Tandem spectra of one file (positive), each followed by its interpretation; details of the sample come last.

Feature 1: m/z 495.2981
84.0867 25
100.0809 44
112.1172 78
129.1435 50
155.1227 111
169.1377 18
171.1533 20
213.0950 22
225.0948 81
226.0983 14
229.2062 26
253.0894 35
271.0995 32
324.1624 22 C20H22NO3+
350.1778 50 C22H24NO3+
351.1807 15
368.1882 21 C22H26NO4+
369.1862 14
421.2143 116 C25H29N2O4+
422.2175 37
438.2412 18 C25H32N3O4+
452.2565 87 C26H34N3O4+
453.2596 30
466.2720 286 C27H36N3O4+
467.2749 99
478.2720 125 C28H36N3O4+
479.2746 47
495.2984 999 precursor
ID: Likely formula C28H38N4O4 ([M+H]+, ion C28H39N4O4+). Likely class: Macrolactams. Observed at 3.2 min.
Candidates for C28H38N4O4 [M+H]+, with the chance of each: O=C1CC2NCCCNCCCCN(CCCN1)C(=O)CCc1ccc(O)c(c1)Oc1ccc2cc1 (in silico) (0.17); other (0.83)

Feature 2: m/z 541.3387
112.1165 75
129.1433 159
136.0797 48
151.0813 56
155.1235 55
191.0744 712
192.0776 101
200.1445 36 C14H18N+
206.1208 38
248.1315 119 C14H18NO3+
249.1360 32
277.1932 35 C16H25N2O2+
303.1728 63 C17H23N2O3+
319.2055 57
351.2772 33 C19H35N4O2+
360.2285 45 C20H30N3O3+
362.2459 65 C20H32N3O3+
377.2573 291 C20H33N4O3+
378.2595 85
393.2879 46 C21H37N4O3+
395.4879 33
451.4939 41
464.2549 132 C27H34N3O4+
465.2572 31
467.2524 38
498.4946 45
524.3127 40 C30H42N3O5+
541.3398 999 precursor
ID: Likely formula C30H44N4O5 ([M+H]+, ion C30H45N4O5+). Observed at 3.3 min.

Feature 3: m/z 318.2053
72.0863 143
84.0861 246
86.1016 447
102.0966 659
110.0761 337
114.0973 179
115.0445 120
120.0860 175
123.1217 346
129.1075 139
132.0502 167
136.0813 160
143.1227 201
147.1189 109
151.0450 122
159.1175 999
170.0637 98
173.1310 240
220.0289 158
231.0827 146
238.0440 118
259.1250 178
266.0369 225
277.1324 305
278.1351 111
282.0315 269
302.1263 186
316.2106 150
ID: Best ion formula, uncertain: C14H28N3O5+. This scan alone may not settle the call. Much of the strong signal is not assigned to this ion. Observed at 3.0 min.

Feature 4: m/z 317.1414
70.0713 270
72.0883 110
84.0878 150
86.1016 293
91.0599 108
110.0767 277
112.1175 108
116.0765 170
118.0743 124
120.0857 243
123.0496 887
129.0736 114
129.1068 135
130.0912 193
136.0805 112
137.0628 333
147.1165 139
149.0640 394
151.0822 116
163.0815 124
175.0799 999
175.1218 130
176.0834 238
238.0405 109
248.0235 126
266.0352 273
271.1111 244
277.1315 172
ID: Composition C18H21O5+; not identified further. This scan alone may not settle the call. Much of the strong signal is not assigned to this ion. Observed at 3.2 min.

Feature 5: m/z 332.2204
72.0863 77
86.1024 553
87.1056 45
110.0766 82
116.0752 54
120.0843 58
121.0678 46
123.0493 83
128.1115 120
132.1070 53
136.0793 69
147.1207 53
149.0650 60
171.1548 64
173.1331 999 C13H17+
174.1353 43
175.0787 42
225.0986 43
241.0455 53
ID: Best ion formula, uncertain: C15H30N3O5+. Observed at 3.3 min.
Candidates for C15H29N3O5 [M+H]+, with the chance of each: Ser-Leu-Leu, CC(C)CC(NC(=O)C(CC(C)C)NC(=O)C(N)CO)C(=O)O (0.15); Ser-Ile-Ile, CCC(C)C(NC(=O)C(NC(=O)C(N)CO)C(C)CC)C(=O)O (0.04); Thr-Val-Leu, CC(C)CC(NC(=O)C(NC(=O)C(N)C(C)O)C(C)C)C(=O)O (0.04); Ser-Ile-Leu, CCC(C)C(NC(=O)C(N)CO)C(=O)NC(CC(C)C)C(=O)O (0.04); Ser-Leu-Ile, CCC(C)C(NC(=O)C(CC(C)C)NC(=O)C(N)CO)C(=O)O (0.03); other (0.70)

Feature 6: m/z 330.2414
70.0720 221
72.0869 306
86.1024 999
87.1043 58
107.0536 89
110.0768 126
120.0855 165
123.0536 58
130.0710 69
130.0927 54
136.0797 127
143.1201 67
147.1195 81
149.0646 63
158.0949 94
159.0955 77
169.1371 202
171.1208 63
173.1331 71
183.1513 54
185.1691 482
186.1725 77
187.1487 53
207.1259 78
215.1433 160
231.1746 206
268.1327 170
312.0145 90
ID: Best ion formula, uncertain: C16H32N3O4+. This scan alone may not settle the call. Much of the strong signal is not assigned to this ion. Observed at 3.2 min.

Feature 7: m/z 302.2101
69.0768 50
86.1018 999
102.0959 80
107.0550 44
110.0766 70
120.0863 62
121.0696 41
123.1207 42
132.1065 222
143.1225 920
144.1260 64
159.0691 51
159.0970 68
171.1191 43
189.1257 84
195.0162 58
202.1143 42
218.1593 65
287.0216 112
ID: Best ion formula, uncertain: C14H28N3O4+. Much of the strong signal is not assigned to this ion. Observed at 3.3 min.

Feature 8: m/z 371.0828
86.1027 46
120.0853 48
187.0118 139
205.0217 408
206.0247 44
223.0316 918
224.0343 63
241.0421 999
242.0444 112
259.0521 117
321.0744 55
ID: Reads as metal adduct ion. This scan alone may not settle the call. Observed at 3.3 min.

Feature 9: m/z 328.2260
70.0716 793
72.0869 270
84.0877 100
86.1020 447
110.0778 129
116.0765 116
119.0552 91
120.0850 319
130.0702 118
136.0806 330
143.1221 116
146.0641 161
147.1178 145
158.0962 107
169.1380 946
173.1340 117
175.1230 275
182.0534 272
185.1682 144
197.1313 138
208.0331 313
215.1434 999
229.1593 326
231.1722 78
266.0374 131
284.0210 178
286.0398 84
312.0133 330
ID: Best ion formula, uncertain: C16H30N3O4+. This scan alone may not settle the call. Much of the strong signal is not assigned to this ion. Observed at 3.1 min.

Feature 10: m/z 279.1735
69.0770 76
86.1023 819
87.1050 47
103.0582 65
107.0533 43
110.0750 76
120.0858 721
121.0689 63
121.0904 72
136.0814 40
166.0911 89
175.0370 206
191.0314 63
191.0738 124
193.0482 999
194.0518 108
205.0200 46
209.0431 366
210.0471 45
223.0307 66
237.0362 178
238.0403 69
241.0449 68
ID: Best ion formula, uncertain: C15H23N2O3+. This scan alone may not settle the call. Much of the strong signal is not assigned to this ion. Observed at 3.2 min.

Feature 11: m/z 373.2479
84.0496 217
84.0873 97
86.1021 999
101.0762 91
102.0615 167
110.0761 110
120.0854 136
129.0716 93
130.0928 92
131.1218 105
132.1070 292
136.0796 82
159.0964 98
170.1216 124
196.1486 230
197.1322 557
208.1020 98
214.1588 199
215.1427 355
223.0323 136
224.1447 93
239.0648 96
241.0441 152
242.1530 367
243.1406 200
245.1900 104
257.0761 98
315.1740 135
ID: Likely formula C17H32N4O5 ([M+H]+, ion C17H33N4O5+). Much of the strong signal is not assigned to this ion. Observed at 3.4 min.

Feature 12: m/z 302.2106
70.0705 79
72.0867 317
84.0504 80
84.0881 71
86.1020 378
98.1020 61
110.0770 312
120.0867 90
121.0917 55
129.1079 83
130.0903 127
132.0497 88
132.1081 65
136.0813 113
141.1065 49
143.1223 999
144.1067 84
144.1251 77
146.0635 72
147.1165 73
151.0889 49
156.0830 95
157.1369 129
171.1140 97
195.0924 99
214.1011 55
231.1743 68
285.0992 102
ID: Best ion formula, uncertain: C14H28N3O4+. Much of the strong signal is not assigned to this ion. Observed at 2.9 min.

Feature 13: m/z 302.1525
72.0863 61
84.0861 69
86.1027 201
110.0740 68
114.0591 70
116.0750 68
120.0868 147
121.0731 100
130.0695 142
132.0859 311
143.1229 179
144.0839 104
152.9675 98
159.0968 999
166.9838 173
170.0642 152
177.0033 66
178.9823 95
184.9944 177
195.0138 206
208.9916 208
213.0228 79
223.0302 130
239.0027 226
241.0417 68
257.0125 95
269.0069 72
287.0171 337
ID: Best ion formula, uncertain: C16H20N3O3+. This scan alone may not settle the call. Much of the strong signal is not assigned to this ion. Observed at 3.2 min.

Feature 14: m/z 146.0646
91.0598 174
101.0434 49 C5H9S+
105.0497 89
107.0533 56 C4H11OS+
117.0620 125
118.0690 64 C5H12NS+
119.0527 44 C5H11OS+
128.0542 999 C6H10NS+
129.0529 319
130.0464 61
130.0689 71
132.0483 72 C5H10NOS+
146.0643 408 precursor
ID: Likely formula C6H11NOS ([M+H]+, ion C6H12NOS+). This scan alone may not settle the call. Observed at 3.1 min.

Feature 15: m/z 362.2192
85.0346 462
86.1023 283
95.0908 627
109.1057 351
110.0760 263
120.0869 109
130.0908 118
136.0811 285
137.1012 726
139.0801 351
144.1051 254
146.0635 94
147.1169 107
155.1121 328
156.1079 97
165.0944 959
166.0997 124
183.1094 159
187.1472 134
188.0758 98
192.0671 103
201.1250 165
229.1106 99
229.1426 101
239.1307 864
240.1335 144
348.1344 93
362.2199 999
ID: Best ion formula, uncertain: C17H32NO7+. Much of the strong signal is not assigned to this ion. Observed at 3.0 min.

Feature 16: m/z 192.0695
118.0704 56 C5H12NS+
128.0543 511 C6H10NS+
129.0551 55
132.0491 186 C5H10NOS+
146.0646 999 C6H12NOS+
147.0677 69
ID: Tentatively N-acetyl-dl-methionine, CSCCC(NC(C)=O)C(=O)O (C7H13NO3S, [M+H]+). Likely class: Carboxylic acids and derivatives. Observed at 3.0 min.
Candidates for C7H13NO3S [M+H]+, with the chance of each: N-acetyl-dl-methionine, CSCCC(NC(C)=O)C(=O)O (0.52); CC(=O)CNC(CCS)C(=O)O (0.05); other (0.43)

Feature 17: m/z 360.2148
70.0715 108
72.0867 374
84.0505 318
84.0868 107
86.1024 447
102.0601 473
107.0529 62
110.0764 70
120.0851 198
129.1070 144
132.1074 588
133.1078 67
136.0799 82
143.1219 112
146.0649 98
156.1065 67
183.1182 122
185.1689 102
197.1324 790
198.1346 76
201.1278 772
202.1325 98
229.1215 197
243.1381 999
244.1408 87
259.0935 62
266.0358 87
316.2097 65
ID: Likely formula C16H29N3O6 ([M+H]+, ion C16H30N3O6+). Observed at 3.1 min.

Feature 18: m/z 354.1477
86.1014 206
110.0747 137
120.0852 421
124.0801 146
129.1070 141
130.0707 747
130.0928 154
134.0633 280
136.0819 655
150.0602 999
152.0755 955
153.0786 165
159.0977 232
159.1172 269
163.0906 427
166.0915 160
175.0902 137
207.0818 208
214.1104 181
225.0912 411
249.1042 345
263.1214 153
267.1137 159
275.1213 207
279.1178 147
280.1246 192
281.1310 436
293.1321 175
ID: Best ion formula, uncertain: C19H20N3O4+. Much of the strong signal is not assigned to this ion. Observed at 3.2 min.

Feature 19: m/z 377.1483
70.0720 55
72.0853 44
84.0866 59
86.1034 163
110.0752 84
120.0858 262
129.1068 49
130.0697 93
136.0816 75
146.0637 53
156.0828 49 C11H10N+
159.0979 57
164.0749 44
166.0891 77
172.0913 154
185.0980 43 C13H13O+
187.1113 41
200.0823 72 C11H10N3O+
216.0802 142
235.0905 42
235.1173 53
243.0911 999
244.0924 93
349.0806 41
359.1319 44
377.1493 313
ID: [M+H]+ of C17H20N4O6, probably Riboflavin, Cc1cc2nc3c(=O)[nH]c(=O)nc-3n(CC(O)C(O)C(O)CO)c2cc1C. Observed at 3.2 min.
Candidates for C17H20N4O6 [M+H]+, with the chance of each: Riboflavin, Cc1cc2nc3c(=O)[nH]c(=O)nc-3n(CC(O)C(O)C(O)CO)c2cc1C (0.84); other (0.16)

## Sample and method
Sample origin: Mus musculus
Mass spectrometer: impact
Study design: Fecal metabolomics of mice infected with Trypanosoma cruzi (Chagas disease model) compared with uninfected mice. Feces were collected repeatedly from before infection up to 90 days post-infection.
Sample metadata: treatment: uninfected control; infection phase: post; latitude and longitude as deposited: 32.84 N, 117.26 W; method: LC-MS C18 positive ESI, maXis Impact; material: feces; health: healthy; time: day 49 post-infection; extract: 50% methanol
MassIVE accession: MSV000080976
